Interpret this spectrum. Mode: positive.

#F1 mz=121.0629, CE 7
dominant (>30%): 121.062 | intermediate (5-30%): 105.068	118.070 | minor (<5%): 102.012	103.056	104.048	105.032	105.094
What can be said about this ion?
Ion formula probably C8H9O+. Possibly formed in the source. Elutes at 5.4 min.

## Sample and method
Organism: Homo sapiens
Instrument: Agilent 6550 QTOF
Method: RPLC positive mode
Material: follicular fluid
Run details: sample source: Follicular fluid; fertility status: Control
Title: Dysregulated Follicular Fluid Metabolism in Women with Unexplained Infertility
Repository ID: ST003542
